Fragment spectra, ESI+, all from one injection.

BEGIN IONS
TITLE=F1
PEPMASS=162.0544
84.961 5
105.033 6 C7H5O+ loss of C2H3NO
116.049 19 C8H6N+ loss of CH2O2
117.054 4
117.977 4
118.998 4
128.027 6
134.060 11 C8H8NO+ loss of CO
135.068 5
144.049 11
162.057 100 C9H8NO2+ (precursor)
END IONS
Best ion formula, uncertain: C9H8NO2+. May be an in-source fragment. (p = 0.86). It comes off at 89 s.

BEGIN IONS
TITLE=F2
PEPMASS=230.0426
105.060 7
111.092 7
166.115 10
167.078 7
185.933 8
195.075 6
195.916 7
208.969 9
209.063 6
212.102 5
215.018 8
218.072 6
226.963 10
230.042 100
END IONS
Best ion formula, uncertain: C10H9NNaO4+. This ion alone may not settle the call. It comes off at 89 s.

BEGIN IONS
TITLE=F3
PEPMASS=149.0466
84.044 18
104.010 17
105.033 100 C5H3N3+•
122.022 17 C4H2N4O+•
131.921 19
136.965 21
END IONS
Best ion formula, uncertain: C6H5N4O+. This scan alone may not settle the call. (p = 0.55). It comes off at 66 s.

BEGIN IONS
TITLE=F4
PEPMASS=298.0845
79.055 6
84.960 6
101.074 7
134.059 14
150.050 8
156.015 15
163.028 7
179.927 7
188.926 7
198.022 100 C8H8NO3S+
199.023 13
235.022 6
279.050 10
298.081 32
END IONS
C12H16N3O4S+; most likely C12H15N3O4S as [M+H]+. No structure assigned. This scan alone may not settle the call. (p = 0.71). It comes off at 99 s.

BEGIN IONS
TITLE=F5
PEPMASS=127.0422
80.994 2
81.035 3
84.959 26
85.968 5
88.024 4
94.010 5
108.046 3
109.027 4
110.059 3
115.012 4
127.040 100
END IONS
Likely inorganic or metal-containing ion. This scan alone may not settle the call. (p = 0.62). It comes off at 81 s.

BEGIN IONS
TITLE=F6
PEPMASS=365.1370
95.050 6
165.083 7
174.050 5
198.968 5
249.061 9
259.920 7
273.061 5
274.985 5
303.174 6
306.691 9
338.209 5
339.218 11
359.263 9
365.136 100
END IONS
Ion formula C20H22NaO5+; adduct and structure open. This ion alone may not settle the call. It comes off at 76 s.

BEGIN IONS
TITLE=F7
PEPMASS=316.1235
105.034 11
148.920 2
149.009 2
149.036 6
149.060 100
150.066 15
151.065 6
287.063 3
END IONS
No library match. No confident formula. It comes off at 103 s.

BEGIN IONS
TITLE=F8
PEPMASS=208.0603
105.031 9
106.032 4
140.040 4
146.061 4 C9H8NO+ loss of CH2O3
162.056 100 C9H8NO2+ loss of CH2O2
163.060 10
164.031 6
190.050 28 C10H8NO3+ loss of H2O
191.957 4
193.074 4
195.053 5
202.983 4
203.113 4
208.061 19 C10H10NO4+ (precursor)
END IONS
C10H10NO4+; most likely C10H9NO4 as [M+H]+. No structure assigned. This scan alone may not settle the call. (p = 0.88). It comes off at 86 s.

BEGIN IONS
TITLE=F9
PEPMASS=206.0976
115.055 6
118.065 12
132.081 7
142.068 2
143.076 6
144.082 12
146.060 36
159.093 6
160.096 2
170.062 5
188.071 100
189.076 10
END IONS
Best ion formula, uncertain: C15H12N+. May be an in-source fragment. Much of the strong signal is not assigned to this ion. It comes off at 54 s.

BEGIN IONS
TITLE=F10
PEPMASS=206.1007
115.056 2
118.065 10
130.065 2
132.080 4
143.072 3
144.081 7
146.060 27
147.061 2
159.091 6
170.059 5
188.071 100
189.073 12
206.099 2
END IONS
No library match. No confident formula. Fragments with one fitting formula: 144.081 C10H10N+, 118.065 C8H8N+. It comes off at 55 s.

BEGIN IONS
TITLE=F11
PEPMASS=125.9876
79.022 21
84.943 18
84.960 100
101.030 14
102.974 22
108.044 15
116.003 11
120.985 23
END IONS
Reads as iron adduct ion (FeC3H6N2+). (p = 0.96). It comes off at 113 s.

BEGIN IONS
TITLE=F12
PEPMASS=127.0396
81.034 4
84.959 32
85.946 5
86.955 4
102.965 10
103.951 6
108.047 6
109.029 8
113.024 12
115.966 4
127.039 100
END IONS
Best ion formula, uncertain: C6H7O3+. It comes off at 75 s.

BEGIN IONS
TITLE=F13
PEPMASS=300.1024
105.036 8
108.045 15 C6H6NO+
134.061 27 C8H8NO+
135.064 16
136.079 8 C5H14NOS+
156.016 11 C5H4N2O4+•
162.066 12 C8H8N3O+
189.045 8
198.022 97 C8H8NO3S+
215.044 11
223.782 10
256.076 10 C10H14N3O3S+ loss of C2H4O
297.045 9
300.100 100 C12H18N3O4S+ (precursor)
END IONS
Best ion formula, uncertain: C12H18N3O4S+. (p = 0.59). It comes off at 91 s.

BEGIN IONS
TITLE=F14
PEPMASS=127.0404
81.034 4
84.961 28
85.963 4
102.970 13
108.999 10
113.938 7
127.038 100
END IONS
Likely inorganic or metal-containing ion. This scan alone may not settle the call. (p = 0.70). It comes off at 107 s.

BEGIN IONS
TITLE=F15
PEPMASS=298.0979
110.979 8
136.062 100 C5H6N5+
137.050 6
179.165 7
216.978 6
219.035 6 C9H7N4OS+ loss of C2H9NO2
223.148 6
236.023 9 C8H6N5O2S+ loss of C3H10O
245.968 6
257.242 6
261.979 7
266.903 6
269.970 6
298.097 11 C11H16N5O3S+ (precursor)
END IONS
Tentatively 5'-methylthioadenosine, CSCC1OC(n2cnc3c(N)ncnc32)C(O)C1O (C11H15N5O3S, [M+H]+). (p = 0.58). It comes off at 62 s.
Candidates for C11H15N5O3S [M+H]+, with the chance of each: 5'-methylthioadenosine, CSCC1OC(n2cnc3c(N)ncnc32)C(O)C1O: 0.58; CSC1C(O)C(CO)OC1n1cnc2c(N)ncnc21: 0.14; CC1(n2cnc3c(N)ncnc32)OC(CO)C(O)C1S: 0.06; something else: 0.22

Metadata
Source: Homo sapiens
MS platform: impact
Study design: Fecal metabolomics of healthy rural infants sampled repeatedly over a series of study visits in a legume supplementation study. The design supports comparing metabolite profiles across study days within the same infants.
Extract: ethanol-water (9:1)
Method: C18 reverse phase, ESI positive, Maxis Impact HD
Time: day 0
Clinical group: healthy
Material: feces
Data set: Malawi Legume Study
